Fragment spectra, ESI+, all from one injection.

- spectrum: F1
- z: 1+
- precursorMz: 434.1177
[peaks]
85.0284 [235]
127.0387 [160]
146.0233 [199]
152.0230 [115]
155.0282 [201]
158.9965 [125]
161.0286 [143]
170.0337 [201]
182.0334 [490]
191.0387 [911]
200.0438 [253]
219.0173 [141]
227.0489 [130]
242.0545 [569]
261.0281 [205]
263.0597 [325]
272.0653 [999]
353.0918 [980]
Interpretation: Precursor loses C6H10O5 to 272.0653. Low-mass fragments fit 127.0387 C6H7O3+, 85.0284 C4H5O2+. tR 0.4 min.

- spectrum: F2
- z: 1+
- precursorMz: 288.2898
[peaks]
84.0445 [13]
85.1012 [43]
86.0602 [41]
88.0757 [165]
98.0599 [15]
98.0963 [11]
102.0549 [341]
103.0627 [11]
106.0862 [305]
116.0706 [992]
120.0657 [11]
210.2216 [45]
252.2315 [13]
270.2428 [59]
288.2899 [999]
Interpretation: The ion is C17H38NO2+. tR 4.8 min.

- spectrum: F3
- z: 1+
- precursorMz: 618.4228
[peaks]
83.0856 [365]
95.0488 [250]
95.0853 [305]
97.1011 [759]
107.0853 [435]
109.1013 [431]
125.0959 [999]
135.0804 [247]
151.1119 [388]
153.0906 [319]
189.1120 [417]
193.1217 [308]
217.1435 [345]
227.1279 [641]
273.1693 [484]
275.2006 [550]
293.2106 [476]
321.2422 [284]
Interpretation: Low-mass fragments fit 151.1119 C10H15O+, 109.1013 C8H13+, 107.0853 C8H11+, 97.1011 C7H13+, 95.0853 C7H11+, 83.0856 C6H11+. Formula candidates: C32H60NO10+ (100% of fragment height). tR 5.9 min.

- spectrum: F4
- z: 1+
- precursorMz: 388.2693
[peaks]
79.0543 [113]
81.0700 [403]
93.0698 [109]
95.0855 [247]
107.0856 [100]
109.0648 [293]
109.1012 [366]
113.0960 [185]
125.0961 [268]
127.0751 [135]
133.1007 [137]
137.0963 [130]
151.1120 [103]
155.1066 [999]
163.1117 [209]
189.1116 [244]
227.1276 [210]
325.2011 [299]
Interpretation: C20H38NO6+; most likely C20H34O6 as [M+NH4]+. No structure assigned. Estimated probability 0.86. tR 6.5 min.
Fragment ions: 325.2011 C18H29O5+ loss of C2H9NO; 227.1276 C12H19O4+; 189.1116 C9H17O4+; 163.1117 C11H15O+; 155.1066 C9H15O2+; 151.1120 C10H15O+; 137.0963 C9H13O+; 133.1007 C10H13+; 127.0751 C7H11O2+; 113.0960 C7H13O+; 109.1012 C8H13+; 109.0648 C7H9O+; 107.0856 C8H11+; 95.0855 C7H11+; 93.0698 C7H9+; 81.0700 C6H9+; 79.0543 C6H7+

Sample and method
Organism listed for the study: Homo sapiens
Instrument: Q Exactive
Material: surface swab
Extract: ethanol
Setting: house
Dataset: Homechem LCMS data
Accession: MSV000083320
